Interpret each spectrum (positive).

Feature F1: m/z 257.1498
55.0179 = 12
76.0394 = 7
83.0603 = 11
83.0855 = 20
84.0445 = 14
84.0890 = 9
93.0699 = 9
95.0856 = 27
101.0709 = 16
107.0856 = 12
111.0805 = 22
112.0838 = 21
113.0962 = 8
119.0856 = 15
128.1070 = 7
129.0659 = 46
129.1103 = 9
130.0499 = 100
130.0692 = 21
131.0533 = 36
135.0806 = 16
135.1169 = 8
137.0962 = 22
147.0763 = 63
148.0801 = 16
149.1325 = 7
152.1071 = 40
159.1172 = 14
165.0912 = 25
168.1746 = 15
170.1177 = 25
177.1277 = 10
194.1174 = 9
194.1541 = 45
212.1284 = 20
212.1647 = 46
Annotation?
C12H21N2O4+; most likely C12H20N2O4 as [M+H]+. No structure assigned. Confidence 0.79. Retention 6.4 min. Energy setting: 35.
Peaks:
  55.0179: C3H3O+
  76.0394: C2H6NO2+ (C10H15NO2 lost)
  83.0603: C4H7N2+ (C8H14O4 lost)
  83.0855: C6H11+ (C6H10N2O4 lost)
  84.0445: C4H6NO+ (C8H15NO3 lost)
  93.0699: C7H9+ (C5H12N2O4 lost)
  95.0856: C7H11+ (C5H10N2O4 lost)
  101.0709: C4H9N2O+ (C8H12O3 lost)
  107.0856: C8H11+ (C4H10N2O4 lost)
  111.0805: C7H11O+ (C5H10N2O3 lost)
  113.0962: C7H13O+ (C5H8N2O3 lost)
  119.0856: C9H11+ (C3H10N2O4 lost)
  128.1070: C7H14NO+ (C5H7NO3 lost)
  129.0659: C5H9N2O2+ (C7H12O2 lost)
  130.0499: C5H8NO3+ (C7H13NO lost)
  135.0806: C9H11O+ (C3H10N2O3 lost)
  135.1169: C10H15+ (C2H6N2O4 lost)
  137.0962: C9H13O+ (C3H8N2O3 lost)
  147.0763: C5H11N2O3+ (C7H10O lost)
  149.1325: C11H17+ (CH4N2O4 lost)
  152.1071: C9H14NO+ (C3H7NO3 lost)
  165.0912: C10H13O2+ (C2H8N2O2 lost)
  170.1177: C9H16NO2+ (C3H5NO2 lost)
  194.1174: C11H16NO2+ (CH5NO2 lost)
  212.1284: C11H18NO3+ (CH3NO lost)

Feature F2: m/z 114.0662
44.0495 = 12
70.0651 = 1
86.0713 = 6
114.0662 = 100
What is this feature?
C4H8N3O+; most likely C4H7N3O as [M+H]+. No structure assigned. Confidence 0.78. Retention 6.5 min. Energy setting: 35.
Peaks:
  44.0495: C2H6N+ (C2H2N2O lost)
  86.0713: C3H8N3+ (CO lost)
  114.0662: C4H8N3O+ (precursor)
Ranked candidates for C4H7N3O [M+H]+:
  Creatinine, CN1CC(=O)NC1=N (35%)
  none of these (65%)

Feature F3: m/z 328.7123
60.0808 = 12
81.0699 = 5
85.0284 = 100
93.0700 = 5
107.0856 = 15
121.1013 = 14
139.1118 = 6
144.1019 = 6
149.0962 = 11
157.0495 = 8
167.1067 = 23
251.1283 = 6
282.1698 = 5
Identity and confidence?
Small ions: 121.1013 C9H13+, 107.0856 C8H11+, 93.0700 C7H9+, 85.0284 C4H5O2+, 60.0808 C3H10N+. Retention 6.4 min. Energy setting: 35.

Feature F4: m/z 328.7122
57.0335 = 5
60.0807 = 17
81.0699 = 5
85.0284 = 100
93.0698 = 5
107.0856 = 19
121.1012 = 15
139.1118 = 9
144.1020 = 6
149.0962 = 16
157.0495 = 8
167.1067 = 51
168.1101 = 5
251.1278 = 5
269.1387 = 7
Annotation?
Small ions: 121.1012 C9H13+, 107.0856 C8H11+, 93.0698 C7H9+, 85.0284 C4H5O2+, 60.0807 C3H10N+. Retention 6.4 min. Energy setting: 35.

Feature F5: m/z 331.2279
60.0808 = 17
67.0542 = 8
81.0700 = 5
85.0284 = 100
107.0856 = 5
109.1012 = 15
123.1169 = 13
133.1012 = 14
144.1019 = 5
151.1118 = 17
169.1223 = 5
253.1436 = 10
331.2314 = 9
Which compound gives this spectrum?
Small ions: 151.1118 C10H15O+, 133.1012 C10H13+, 123.1169 C9H15+, 109.1012 C8H13+, 107.0856 C8H11+, 85.0284 C4H5O2+, 81.0700 C6H9+, 67.0542 C5H7+, 60.0808 C3H10N+. Retention 6.5 min. Energy setting: 35.

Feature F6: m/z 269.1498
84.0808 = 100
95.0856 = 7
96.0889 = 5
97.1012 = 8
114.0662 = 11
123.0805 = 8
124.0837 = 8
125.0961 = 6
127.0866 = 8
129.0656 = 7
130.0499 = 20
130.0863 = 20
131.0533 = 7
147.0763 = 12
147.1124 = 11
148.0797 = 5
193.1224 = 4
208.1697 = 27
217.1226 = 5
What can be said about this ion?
C13H21N2O4+; most likely C13H20N2O4 as [M+H]+. No structure assigned. Likely class: Carboxylic acids and derivatives. This scan alone may not settle the call. Confidence 0.87. Retention 6.5 min. Energy setting: 35.
Peaks:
  84.0808: C5H10N+ (C8H11NO4 lost)
  95.0856: C7H11+ (C6H10N2O4 lost)
  97.1012: C7H13+ (C6H8N2O4 lost)
  123.0805: C8H11O+ (C5H10N2O3 lost)
  125.0961: C8H13O+ (C5H8N2O3 lost)
  127.0866: C6H11N2O+ (C7H10O3 lost)
  129.0656: C5H9N2O2+ (C8H12O2 lost)
  130.0499: C5H8NO3+ (C8H13NO lost)
  130.0863: C6H12NO2+ (C7H9NO2 lost)
  147.0763: C5H11N2O3+ (C8H10O lost)
  147.1124: C6H15N2O2+ (C7H6O2 lost)
  193.1224: C12H17O2+ (CH4N2O2 lost)

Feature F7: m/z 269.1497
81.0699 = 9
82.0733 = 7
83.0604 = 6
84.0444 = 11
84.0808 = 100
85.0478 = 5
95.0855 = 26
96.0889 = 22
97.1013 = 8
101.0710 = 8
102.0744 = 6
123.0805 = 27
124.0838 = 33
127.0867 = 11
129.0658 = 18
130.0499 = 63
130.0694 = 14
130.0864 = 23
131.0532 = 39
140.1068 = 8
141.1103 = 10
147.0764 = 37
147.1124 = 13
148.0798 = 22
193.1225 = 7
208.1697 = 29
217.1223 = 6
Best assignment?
C13H21N2O4+; most likely C13H20N2O4 as [M+H]+. No structure assigned. Likely class: Carboxylic acids and derivatives. This scan alone may not settle the call. Confidence 0.87. Retention 6.5 min. Energy setting: 35.
Peaks:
  81.0699: C6H9+ (C7H12N2O4 lost)
  83.0604: C4H7N2+ (C9H14O4 lost)
  84.0444: C4H6NO+ (C9H15NO3 lost)
  84.0808: C5H10N+ (C8H11NO4 lost)
  95.0855: C7H11+ (C6H10N2O4 lost)
  97.1013: C7H13+ (C6H8N2O4 lost)
  101.0710: C4H9N2O+ (C9H12O3 lost)
  123.0805: C8H11O+ (C5H10N2O3 lost)
  127.0867: C6H11N2O+ (C7H10O3 lost)
  129.0658: C5H9N2O2+ (C8H12O2 lost)
  130.0499: C5H8NO3+ (C8H13NO lost)
  130.0864: C6H12NO2+ (C7H9NO2 lost)
  140.1068: C8H14NO+ (C5H7NO3 lost)
  147.0764: C5H11N2O3+ (C8H10O lost)
  147.1124: C6H15N2O2+ (C7H6O2 lost)
  193.1225: C12H17O2+ (CH4N2O2 lost)

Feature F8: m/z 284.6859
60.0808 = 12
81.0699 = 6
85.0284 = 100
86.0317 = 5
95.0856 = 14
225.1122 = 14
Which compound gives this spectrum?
Small ions: 81.0699 C6H9+, 60.0808 C3H10N+. Retention 6.5 min. Energy setting: 35.

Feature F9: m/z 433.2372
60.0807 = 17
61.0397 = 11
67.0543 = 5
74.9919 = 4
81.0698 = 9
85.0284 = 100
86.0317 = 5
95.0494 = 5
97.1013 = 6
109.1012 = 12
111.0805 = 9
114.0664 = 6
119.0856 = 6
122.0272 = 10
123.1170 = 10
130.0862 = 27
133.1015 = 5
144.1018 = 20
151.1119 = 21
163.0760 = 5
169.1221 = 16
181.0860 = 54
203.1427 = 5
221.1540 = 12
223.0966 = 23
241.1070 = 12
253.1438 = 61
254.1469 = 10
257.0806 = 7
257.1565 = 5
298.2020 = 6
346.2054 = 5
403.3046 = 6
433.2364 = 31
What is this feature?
C20H37N2O6S+; most likely C20H36N2O6S as [M+H]+. No structure assigned. Confidence 0.87. Retention 6.5 min. Energy setting: 35.
Peaks:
  60.0807: C3H10N+
  67.0543: C5H7+
  81.0698: C6H9+
  85.0284: C4H5O2+
  95.0494: C6H7O+
  97.1013: C7H13+
  109.1012: C8H13+
  111.0805: C7H11O+
  119.0856: C9H11+
  122.0272: C3H8NO2S+
  123.1170: C9H15+
  130.0862: C6H12NO2+
  133.1015: C10H13+
  144.1018: C7H14NO2+
  151.1119: C10H15O+
  163.0760: C10H11O2+
  169.1221: C10H17O2+
  181.0860: C10H13O3+
  203.1427: C14H19O+
  221.1540: C14H21O2+
  223.0966: C12H15O4+
  241.1070: C12H17O5+ (C8H20N2OS lost)
  253.1438: C14H21O4+ (C6H16N2O2S lost)
  257.0806: C7H17N2O6S+ (C13H20 lost)
  257.1565: C14H25O2S+ (C6H12N2O4 lost)
  298.2020: C16H28NO4+ (C4H9NO2S lost)
  346.2054: C17H32NO4S+ (C3H5NO2 lost)
  433.2364: C20H37N2O6S+ (precursor)
Ranked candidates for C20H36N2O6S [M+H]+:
  CCCCCC=CC(CC(=O)OC(CC(=O)[O-])C[N+](C)(C)C)SCC(N)C(=O)O (in silico) (14%)
  CCCCCC=CC(CC(=O)OC(CCC(=O)[O-])[N+](C)(C)C)SCC(N)C(=O)O (in silico) (3%)
  none of these (83%)

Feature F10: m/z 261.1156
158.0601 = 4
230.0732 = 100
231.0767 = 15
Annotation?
Likely 3-(4-chlorophenyl)-N-methyl-3-pyridin-2-ylpropan-1-amine, CNCCC(c1ccc(Cl)cc1)c1ccccn1 (C15H17ClN2, [M+H]+). Confidence 0.73. Retention 6.4 min. Energy setting: 35.
Peaks:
  230.0732: C14H13ClN+ (CH5N lost)
Ranked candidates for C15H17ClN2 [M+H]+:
  3-(4-chlorophenyl)-N-methyl-3-pyridin-2-ylpropan-1-amine, CNCCC(c1ccc(Cl)cc1)c1ccccn1 (73%)
  none of these (27%)

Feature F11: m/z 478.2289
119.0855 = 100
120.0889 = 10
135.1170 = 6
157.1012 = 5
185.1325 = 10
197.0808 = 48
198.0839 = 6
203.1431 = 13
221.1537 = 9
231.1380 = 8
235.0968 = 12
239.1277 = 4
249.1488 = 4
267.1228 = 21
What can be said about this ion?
Tentative composition C21H36NO11+. Confidence 0.51. Retention 6.4 min. Energy setting: 35.
Peaks:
  119.0855: C9H11+
  135.1170: C10H15+
  157.1012: C12H13+
  185.1325: C14H17+
  197.0808: C10H13O4+
  203.1431: C14H19O+
  221.1537: C14H21O2+
  231.1380: C15H19O2+
  235.0968: C13H15O4+
  239.1277: C13H19O4+
  249.1488: C15H21O3+
  267.1228: C14H19O5+

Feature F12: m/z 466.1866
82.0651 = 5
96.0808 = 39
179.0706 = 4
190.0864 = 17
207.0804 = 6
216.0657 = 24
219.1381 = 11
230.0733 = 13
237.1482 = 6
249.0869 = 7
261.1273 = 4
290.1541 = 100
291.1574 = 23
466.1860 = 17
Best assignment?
Losses from the precursor: C6H8O6 to 290.1541. Small ions: 96.0808 C6H10N+. Retention 6.4 min. Energy setting: 35.

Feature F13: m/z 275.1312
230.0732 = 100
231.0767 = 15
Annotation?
Likely chlorpheniramine, CN(C)CCC(c1ccc(Cl)cc1)c1ccccn1 (C16H19ClN2, [M+H]+). Confidence 0.83. Retention 6.5 min. Energy setting: 35.
Peaks:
  230.0732: C14H13ClN+ (C2H7N lost)
Ranked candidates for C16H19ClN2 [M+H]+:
  chlorpheniramine, CN(C)CCC(c1ccc(Cl)cc1)c1ccccn1 (83%)
  none of these (17%)

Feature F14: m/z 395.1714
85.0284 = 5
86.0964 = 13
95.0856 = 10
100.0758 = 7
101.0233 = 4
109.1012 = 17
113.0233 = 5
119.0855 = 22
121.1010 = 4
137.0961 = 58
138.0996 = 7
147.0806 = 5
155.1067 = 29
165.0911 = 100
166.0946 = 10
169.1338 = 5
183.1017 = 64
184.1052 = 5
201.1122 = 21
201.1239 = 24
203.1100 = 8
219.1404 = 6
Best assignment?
Formula candidates: C21H23N4O4+ (score 0.52, explains 87%). If right, neutral C21H22N4O4, [M+H]+. If C21H23N4O4+: fragments: 201.1239 C9H17N2O3+, 201.1122 C10H17O4+, 183.1017 C10H15O3+, 169.1338 C9H17N2O+, 165.0911 C10H13O2+, 155.1067 C9H15O2+, 147.0806 C10H11O+, 137.0961 C9H13O+, 121.1010 C9H13+, 119.0855 C9H11+, 113.0233 C5H5O3+, 109.1012 C8H13+, 101.0233 C4H5O3+, 100.0758 C5H10NO+, 95.0856 C7H11+, 86.0964 C5H12N+, 85.0284 C4H5O2+. Retention 6.5 min. Energy setting: 35.

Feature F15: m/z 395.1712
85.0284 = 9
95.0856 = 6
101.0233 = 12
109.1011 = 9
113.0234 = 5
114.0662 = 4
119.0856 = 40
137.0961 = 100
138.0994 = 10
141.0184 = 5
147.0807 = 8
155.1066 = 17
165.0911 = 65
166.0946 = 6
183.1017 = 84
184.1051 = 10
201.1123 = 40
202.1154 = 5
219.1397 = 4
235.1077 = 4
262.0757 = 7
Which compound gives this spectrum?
Small ions: 165.0911 C10H13O2+, 155.1066 C9H15O2+, 141.0184 C6H5O4+, 137.0961 C9H13O+, 119.0856 C9H11+, 113.0234 C5H5O3+, 109.1011 C8H13+, 101.0233 C4H5O3+, 95.0856 C7H11+, 85.0284 C4H5O2+. Formula candidates: C21H23N4O4+ (score 0.13, explains 84%); C20H27O8+ (score 0.13, explains 78%). Retention 6.5 min. Energy setting: 35.

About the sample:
Mass spectrometer: Thermo Orbitrap Exploris 480
Run details: run type: pooled QC; material: Urine; chromatography: Reversed phase; ACQUITY UPLC HSS C18 (100 x 2.1mm,1.8um)
Project: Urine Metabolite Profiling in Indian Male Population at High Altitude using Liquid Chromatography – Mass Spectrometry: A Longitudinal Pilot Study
